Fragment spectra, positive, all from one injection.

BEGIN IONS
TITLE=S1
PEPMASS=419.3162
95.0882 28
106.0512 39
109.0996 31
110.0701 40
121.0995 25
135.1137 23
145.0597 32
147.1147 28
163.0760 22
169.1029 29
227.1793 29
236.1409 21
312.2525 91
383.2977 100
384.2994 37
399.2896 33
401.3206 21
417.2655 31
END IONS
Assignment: Tentative composition C26H43O4+. Some main peaks are unassigned, so the spectrum may be mixed. Eluted at 293 s.

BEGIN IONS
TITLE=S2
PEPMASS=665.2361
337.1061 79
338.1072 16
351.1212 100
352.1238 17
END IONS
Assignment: Ranked ion formulas (unconfirmed): C26H41N4O14S+ (86% of fragment height). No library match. Eluted at 299 s.

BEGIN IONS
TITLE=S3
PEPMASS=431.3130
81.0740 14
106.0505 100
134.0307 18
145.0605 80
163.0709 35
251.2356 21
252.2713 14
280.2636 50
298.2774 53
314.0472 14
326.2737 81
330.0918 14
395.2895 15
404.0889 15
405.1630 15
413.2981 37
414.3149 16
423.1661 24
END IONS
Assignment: Tentative composition C22H43N2O6+. Eluted at 309 s.

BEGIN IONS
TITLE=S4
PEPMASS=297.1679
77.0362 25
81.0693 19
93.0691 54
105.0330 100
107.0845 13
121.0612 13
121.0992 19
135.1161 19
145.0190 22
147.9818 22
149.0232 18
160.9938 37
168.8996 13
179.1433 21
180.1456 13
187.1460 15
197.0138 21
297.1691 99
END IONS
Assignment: Fragments with one fitting formula: 81.0693 C6H9+. No confident formula. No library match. Eluted at 319 s.

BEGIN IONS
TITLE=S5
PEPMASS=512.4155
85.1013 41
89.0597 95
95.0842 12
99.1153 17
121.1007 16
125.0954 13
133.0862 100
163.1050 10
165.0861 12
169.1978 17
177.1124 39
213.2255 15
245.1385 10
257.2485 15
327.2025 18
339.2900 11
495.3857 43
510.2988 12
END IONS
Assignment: Tentative composition C26H58NO8+. Eluted at 345 s.
Chance of each structure for C26H54O8 [M+NH4]+: Dodecylheptaglycol, CCCCCCCCCCCCOCCOCCOCCOCCOCCOCCOCCO, p=38%; not listed, p=62%
Peak assignments: 85.1013 C6H13+; 89.0597 C4H9O2+; 121.1007 C9H13+; 125.0954 C8H13O+; 133.0862 C6H13O3+; 177.1124 C8H17O4+; 245.1385 C12H21O5+; 257.2485 C16H33O2+; 327.2025 C14H31O8+

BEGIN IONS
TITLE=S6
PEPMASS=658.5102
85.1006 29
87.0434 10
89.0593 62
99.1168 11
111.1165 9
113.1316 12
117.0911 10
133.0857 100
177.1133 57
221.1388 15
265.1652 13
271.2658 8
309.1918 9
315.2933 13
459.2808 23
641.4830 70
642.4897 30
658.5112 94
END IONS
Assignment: Tentatively C13-Alcohol-10-ethoxylate, CCCCCCCCCCCCCOCCOCCOCCOCCOCCOCCOCCOCCOCCOCCO or a related isomer (C33H68O11, [M+NH4]+). Eluted at 354 s.
Chance of each structure for C33H68O11 [M+NH4]+: C13-Alcohol-10-ethoxylate, CCCCCCCCCCCCCOCCOCCOCCOCCOCCOCCOCCOCCOCCOCCO, p=40%; CC(C)CCCCCCCCCCOCCOCCOCCOCCOCCOCCOCCOCCOCCOCCO, p=7%; not listed, p=53%
Peak assignments: 85.1006 C6H13+; 87.0434 C4H7O2+; 89.0593 C4H9O2+; 99.1168 C7H15+; 111.1165 C8H15+; 113.1316 C8H17+; 117.0911 C6H13O2+; 133.0857 C6H13O3+; 221.1388 C10H21O5+; 265.1652 C12H25O6+; 309.1918 C14H29O7+; 315.2933 C22H37N+•; 459.2808 C20H43O11+; 641.4830 C33H69O11+ (NH3 lost); 658.5112 C33H72NO11+ precursor

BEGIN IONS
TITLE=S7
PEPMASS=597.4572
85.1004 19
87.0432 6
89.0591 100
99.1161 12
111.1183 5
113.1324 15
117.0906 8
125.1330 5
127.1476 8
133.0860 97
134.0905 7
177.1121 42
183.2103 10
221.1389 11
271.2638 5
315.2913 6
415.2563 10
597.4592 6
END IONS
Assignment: Likely formula C31H64O10 ([M+H]+, ion C31H65O10+). Class: Organooxygen compounds. Eluted at 358 s.
Chance of each structure for C31H64O10 [M+H]+: CCCCCCCCCCCCCOCCOCCOCCOCCOCCOCCOCCOCCOCCO, p=35%; CCCCCCCCCCC(C)COCCOCCOCCOCCOCCOCCOCCOCCOCCO, p=4%; CC(C)CCCCCCCCCCOCCOCCOCCOCCOCCOCCOCCOCCOCCO, p=4%; CCCCCCCC(CCCCC)OCCOCCOCCOCCOCCOCCOCCOCCOCCO, p=3%; not listed, p=54%
Peak assignments: 85.1004 C6H13+; 87.0432 C4H7O2+; 89.0591 C4H9O2+; 99.1161 C7H15+; 113.1324 C8H17+; 117.0906 C6H13O2+; 125.1330 C9H17+; 127.1476 C9H19+; 133.0860 C6H13O3+; 177.1121 C8H17O4+; 183.2103 C13H27+; 221.1389 C10H21O5+; 271.2638 C17H35O2+; 597.4592 C31H65O10+ precursor

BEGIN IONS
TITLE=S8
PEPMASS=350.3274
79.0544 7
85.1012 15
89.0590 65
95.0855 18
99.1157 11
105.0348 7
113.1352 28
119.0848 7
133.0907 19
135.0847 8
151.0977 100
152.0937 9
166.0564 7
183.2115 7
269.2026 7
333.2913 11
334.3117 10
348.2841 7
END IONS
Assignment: Tentative composition C19H44NO4+. Eluted at 380 s.

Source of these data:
Organism or sample type: Homo sapiens
Acquired on: maXis
Treatment: antibiotic use within <1 month
Material: stool
Extract: 90% EtOH
Clinical group: vaginal birth
Title: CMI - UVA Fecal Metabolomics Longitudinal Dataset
Tags: CMI, GNPS, Fecal, Metabolomics
